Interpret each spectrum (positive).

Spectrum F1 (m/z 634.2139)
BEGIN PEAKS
309.0760|34 C18H13O5+,
321.0752|5 C19H13O5+,
335.0549|1,
339.0867|30 C19H15O6+,
349.1071|2,
363.0866|26 C21H15O6+,
375.0870|7,
377.1049|2,
393.0973|18 C22H17O7+,
405.0976|22,
423.1080|51 C23H19O8+,
441.1187|100 C23H21O9+,
459.1292|59 C23H23O10+
END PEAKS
Ion formula probably C30H36NO14+. A better scan would help confirm this. (p = 0.80). Retention time: 258 s.

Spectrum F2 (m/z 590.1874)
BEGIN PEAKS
74.0244|3,
112.0762|6 C6H10NO+,
130.0866|1,
140.0710|1,
158.0814|30 C7H12NO3+,
176.0919|13 C7H14NO4+,
218.1024|1,
271.0609|2,
278.1243|2,
283.0604|19 C16H11O5+,
295.0595|1,
313.0709|100 C17H13O6+,
337.0707|11 C19H13O6+,
349.0710|7 C20H13O6+,
351.0855|1,
361.0707|2,
367.0817|10 C20H15O7+,
379.0817|10 C21H15O7+,
397.0924|11 C21H17O8+,
415.1064|2,
554.1678|1,
572.1775|4,
590.1880|3 precursor
END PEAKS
C28H32NO13+; most likely C28H31NO13 as [M+H]+. No structure assigned. A better scan would help confirm this. (p = 0.87). Retention time: 247 s.

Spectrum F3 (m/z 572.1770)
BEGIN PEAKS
410.1251|3,
422.1239|39 C23H20NO7+,
450.1193|2,
452.1348|45 C24H22NO8+,
462.1583|8,
464.1357|1,
476.1349|29 C26H22NO8+ loss of C2H8O4,
482.1460|5 C25H24NO9+ loss of C3H6O3,
488.1340|4 C27H22NO8+ loss of CH8O4,
490.1504|12 C27H24NO8+ loss of CH6O4,
494.1463|2,
506.1454|20 C27H24NO9+ loss of CH6O3,
518.1457|30 C28H24NO9+ loss of 3 H2O,
536.1561|70 C28H26NO10+ loss of 2 H2O,
554.1666|100 C28H28NO11+ loss of H2O,
572.1771|37 precursor
END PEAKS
Ion formula probably C28H30NO12+. (p = 0.59). Retention time: 252 s.

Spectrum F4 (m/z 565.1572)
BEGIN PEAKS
295.0605|18 C17H11O5+,
307.0608|22 C18H11O5+,
313.0710|13 C17H13O6+,
325.0711|41 C18H13O6+,
337.0713|34 C19H13O6+,
349.0714|28,
355.0810|13 C19H15O7+,
361.0725|10,
367.0816|20 C20H15O7+,
379.0816|100,
391.0819|44,
397.0921|63 C21H17O8+,
403.0799|19 C23H15O7+,
409.0921|77,
415.1038|20 C21H19O9+,
421.0933|21 C23H17O8+,
426.1169|8,
427.1030|65 C22H19O9+,
433.0920|29 C24H17O8+,
439.1033|23 C23H19O9+,
442.1226|7,
443.1233|8,
444.1277|23 C19H24O12+•,
445.1067|24,
451.1030|35 C24H19O9+,
457.1134|26 C23H21O10+,
462.1375|11,
463.1039|13 C25H19O9+,
469.1137|33 C24H21O10+ loss of C2H8O4,
475.1031|21 C26H19O9+ loss of H10O5,
481.1141|35 C25H21O10+ loss of CH8O4,
493.1143|33 C26H21O10+ loss of H8O4,
499.1242|23 C25H23O11+ loss of CH6O3,
511.1247|57 C26H23O11+ loss of 3 H2O,
529.1349|35 C26H25O12+ loss of 2 H2O,
547.1472|18 C26H27O13+ loss of H2O
END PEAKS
Composition C26H29O14+; not identified further. (p = 1.00). Retention time: 250 s.

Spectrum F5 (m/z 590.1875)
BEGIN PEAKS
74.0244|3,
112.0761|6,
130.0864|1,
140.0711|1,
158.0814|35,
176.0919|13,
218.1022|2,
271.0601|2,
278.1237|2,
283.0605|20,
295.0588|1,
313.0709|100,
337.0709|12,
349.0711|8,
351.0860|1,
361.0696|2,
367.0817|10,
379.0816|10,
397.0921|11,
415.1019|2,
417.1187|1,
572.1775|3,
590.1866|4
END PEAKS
Ranked ion formulas (unconfirmed): C28H32NO13+ (score 0.86, explains 96%). If C28H32NO13+: main product ions: 397.0921 C21H17O8+, 379.0816 C21H15O7+, 367.0817 C20H15O7+, 349.0711 C20H13O6+, 337.0709 C19H13O6+, 313.0709 C17H13O6+, 283.0605 C16H11O5+, 176.0919 C7H14NO4+, 158.0814 C7H12NO3+, 112.0761 C6H10NO+. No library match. Retention time: 248 s.

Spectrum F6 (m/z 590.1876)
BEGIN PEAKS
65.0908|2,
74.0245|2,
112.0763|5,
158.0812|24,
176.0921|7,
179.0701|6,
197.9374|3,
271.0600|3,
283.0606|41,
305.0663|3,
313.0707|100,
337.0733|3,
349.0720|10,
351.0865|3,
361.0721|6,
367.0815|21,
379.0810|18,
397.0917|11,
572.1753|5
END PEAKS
Ranked ion formulas (unconfirmed): C28H32NO13+ (score 0.86, explains 88%). If C28H32NO13+: fragments: 572.1753 C28H30NO12+, 397.0917 C21H17O8+, 379.0810 C21H15O7+, 367.0815 C20H15O7+, 349.0720 C20H13O6+, 313.0707 C17H13O6+, 283.0606 C16H11O5+, 179.0701 C10H11O3+, 176.0921 C7H14NO4+, 158.0812 C7H12NO3+, 112.0763 C6H10NO+. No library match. Retention time: 249 s.

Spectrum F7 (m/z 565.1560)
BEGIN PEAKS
283.0603|19 C16H11O5+,
295.0608|19 C17H11O5+,
307.0601|18 C18H11O5+,
313.0712|23 C17H13O6+,
325.0710|48 C18H13O6+,
337.0709|52 C19H13O6+,
349.0713|34,
355.0814|17 C19H15O7+,
361.0723|15,
363.0892|6,
367.0818|53 C20H15O7+,
373.0702|5,
379.0817|100,
385.0918|13 C20H17O8+,
391.0813|61,
397.0925|46 C21H17O8+,
403.0805|16 C23H15O7+,
409.0923|99,
415.1041|19 C21H19O9+,
421.0918|16 C23H17O8+,
427.1031|97 C22H19O9+,
433.0914|27 C24H17O8+,
439.1033|14 C23H19O9+,
445.1032|20,
451.1031|27 C24H19O9+,
457.1104|25,
463.1034|15 C25H19O9+,
469.1133|24 C24H21O10+ loss of C2H8O4,
475.1045|18 C26H19O9+ loss of H10O5,
481.1136|46 C25H21O10+ loss of CH8O4,
493.1134|35 C26H21O10+ loss of H8O4,
499.1240|29 C25H23O11+ loss of CH6O3,
511.1244|65 C26H23O11+ loss of 3 H2O,
529.1346|39 C26H25O12+ loss of 2 H2O,
547.1461|16 C26H27O13+ loss of H2O,
565.1545|6 precursor
END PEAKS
Composition C26H29O14+; not identified further. Likely class: Flavonoids. (p = 1.00). Retention time: 251 s.

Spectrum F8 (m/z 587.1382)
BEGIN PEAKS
72.0817|3,
101.0439|2,
163.0585|2,
245.0632|13 C8H14NaO7+,
275.0736|7 C9H16NaO8+,
335.0549|4 C19H11O6+,
365.0627|8 C18H14NaO7+,
419.0744|3,
429.9582|2,
437.0851|30,
455.0948|35 C21H20NaO10+,
467.0950|6 C22H20NaO10+,
497.1049|3 C23H22NaO11+ loss of C3H6O3,
551.1151|5,
569.1290|22 C26H26NaO13+ loss of H2O,
587.1379|100 precursor
END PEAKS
[M+Na]+ of C26H28O14; probably Isovitexin 2''-O-arabinoside, O=c1cc(-c2ccc(O)cc2)oc2cc(O)c(C3OC(CO)C(O)C(O)C3OC3OCC(O)C(O)C3O)c(O)c12 or a near isomer. (p = 0.80). Retention time: 257 s.
Possible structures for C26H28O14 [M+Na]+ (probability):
- Isovitexin 2''-O-arabinoside, O=c1cc(-c2ccc(O)cc2)oc2cc(O)c(C3OC(CO)C(O)C(O)C3OC3OCC(O)C(O)C3O)c(O)c12, p=0.06
- O=c1cc(-c2ccc(O)cc2)oc2c(C3OC(CO)C(O)C(O)C3OC3OC(CO)C(O)C3O)c(O)cc(O)c12, p=0.05
- other, p=0.89

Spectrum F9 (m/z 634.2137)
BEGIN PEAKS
158.0825|1,
297.0766|1,
309.0761|100 C18H13O5+,
321.0763|3,
335.0552|2,
335.0915|2,
339.0869|51 C19H15O6+,
349.1065|6 C21H17O5+,
363.0867|90 C21H15O6+,
375.0868|14,
377.1020|6 C22H17O6+,
387.0857|9,
393.0974|72 C22H17O7+,
405.0974|49,
423.1079|65 C23H19O8+,
441.1187|78 C23H21O9+,
459.1293|39 C23H23O10+
END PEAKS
Ion formula probably C30H36NO14+. A better scan would help confirm this. (p = 0.79). Retention time: 257 s.

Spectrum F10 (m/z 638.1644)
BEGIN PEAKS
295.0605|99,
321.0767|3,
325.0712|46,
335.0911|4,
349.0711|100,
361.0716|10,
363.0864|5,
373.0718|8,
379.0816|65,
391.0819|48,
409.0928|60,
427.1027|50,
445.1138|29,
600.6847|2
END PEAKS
Ranked ion formulas (unconfirmed): C35H28NO11+ (score 0.28, explains 98%). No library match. Retention time: 256 s.

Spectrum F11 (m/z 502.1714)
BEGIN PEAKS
63.0920|3,
199.9654|3,
303.9951|3,
334.1070|4 C20H16NO4+,
335.0918|11 C20H15O5+,
345.0199|3,
347.0920|3,
352.1180|14 C20H18NO5+,
364.1145|4,
365.1020|6 C21H17O6+,
382.1284|17 C21H20NO6+,
389.1005|7 C23H17O6+,
406.1285|17 C23H20NO6+ loss of C2H8O4,
412.1375|3,
413.1030|3,
419.1132|4 C24H19O7+ loss of CH9NO3,
430.1292|8 C25H20NO6+ loss of H8O4,
431.1124|11 C25H19O7+ loss of H9NO3,
436.1410|7 C24H22NO7+ loss of CH6O3,
448.1404|9 C25H22NO7+ loss of 3 H2O,
449.1248|19 C25H21O8+ loss of 2 H2O + NH3,
466.1498|40 C25H24NO8+ loss of 2 H2O,
467.1339|15 C25H23O9+ loss of H2O + NH3,
484.1609|100 C25H26NO9+ loss of H2O,
502.1716|33 precursor
END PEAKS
C25H28NO10+; most likely C25H27NO10 as [M+H]+. No structure assigned. (p = 0.83). Retention time: 252 s.

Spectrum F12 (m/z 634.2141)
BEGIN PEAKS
108.8492|1,
200.1118|1,
235.2768|1,
264.1550|1,
309.0763|32 C18H13O5+,
313.0714|3,
314.0753|2,
315.0805|2,
321.0758|7 C19H13O5+,
339.0868|27 C19H15O6+,
349.1093|2,
363.0860|21 C21H15O6+,
375.0869|6,
377.1029|3,
393.0967|15 C22H17O7+,
405.0970|18,
423.1083|48 C23H19O8+,
441.1187|100 C23H21O9+,
459.1290|69 C23H23O10+,
490.7093|2
END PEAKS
Ion formula probably C30H36NO14+. A better scan would help confirm this. (p = 0.79). Retention time: 259 s.

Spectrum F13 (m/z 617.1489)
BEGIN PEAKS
82.9159|2,
140.0157|2,
140.0276|3,
272.8429|2,
305.0423|4 C16H10NaO5+,
313.0715|2 C17H13O6+,
314.0740|5,
334.2491|4,
334.2805|3,
336.3375|2,
419.0743|8 C21H16NaO8+,
437.0855|20 C21H18NaO9+,
455.0976|17,
463.8016|2,
497.1028|4,
527.1158|8 C24H24NaO12+ loss of C3H6O3,
581.1309|5,
599.1412|12,
617.1474|100 precursor
END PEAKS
C27H30NaO15+; most likely C27H30O15 as [M+Na]+. No structure assigned. Likely class: Flavonoids. A better scan would help confirm this. (p = 0.93). Retention time: 258 s.

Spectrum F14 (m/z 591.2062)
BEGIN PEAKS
159.8229|1,
175.0369|4 C8H8NaO3+,
185.0426|1 C6H10NaO5+,
219.0631|4 C10H12NaO4+,
232.0710|14 C11H13NaO4+•,
233.0787|1 C11H14NaO4+,
313.0726|1,
337.0893|2 C14H18NaO8+,
351.1056|13 C15H20NaO8+,
363.1054|3 C16H20NaO8+,
365.1210|9 C16H22NaO8+,
381.1148|3 C16H22NaO9+,
394.1253|1,
405.0981|1,
429.1520|14 C21H26NaO8+,
435.1088|1 C24H19O8+,
453.1188|1 C24H21O9+,
537.1313|1,
560.1862|1,
561.1958|1 C26H34NaO12+ loss of CH2O,
591.2057|100 precursor
END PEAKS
[M+Na]+ of C27H36O13; a weak lead is Citrusin B, COc1cc(C(O)C(CO)Oc2c(OC)cc(C=CCO)cc2OC)ccc1OC1OC(CO)C(O)C(O)C1O or something close to it. Likely class: Lignan glycosides. (p = 0.61). Retention time: 256 s.
Possible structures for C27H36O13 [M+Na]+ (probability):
- Citrusin B, COc1cc(C(O)C(CO)Oc2c(OC)cc(C=CCO)cc2OC)ccc1OC1OC(CO)C(O)C(O)C1O, p=0.61
- other, p=0.39

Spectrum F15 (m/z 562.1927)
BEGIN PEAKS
309.0760|34 C18H13O5+,
321.0760|7,
335.0550|2,
339.0867|31,
349.1074|3,
363.0865|20,
369.0963|1,
375.0866|9 C22H15O6+,
377.1021|3,
393.0972|14 C22H17O7+,
405.0973|21 C23H17O7+,
423.1078|52 C23H19O8+,
441.1185|100 C23H21O9+,
459.1291|54 C23H23O10+
END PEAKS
Ion formula probably C25H33NNaO12+. Another ion of the same compound would help confirm this. (p = 0.61). Retention time: 250 s.

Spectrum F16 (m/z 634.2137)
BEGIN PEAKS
297.0761|2,
309.0760|100 C18H13O5+,
321.0767|2,
335.0923|2,
337.0704|1,
339.0867|53 C19H15O6+,
349.1081|5 C21H17O5+,
363.0865|100 C21H15O6+,
375.0865|15,
377.1022|6 C22H17O6+,
387.0868|11,
393.0973|71 C22H17O7+,
405.0974|54,
423.1080|66 C23H19O8+,
441.1187|79 C23H21O9+,
459.1293|37 C23H23O10+
END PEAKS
Ion formula probably C30H36NO14+. A better scan would help confirm this. (p = 0.79). Retention time: 256 s.

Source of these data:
Organism: Passiflora incarnata
MS platform: Orbitrap Fusion
Setting: botanical garden, adult live plants
Material: leaf
Title: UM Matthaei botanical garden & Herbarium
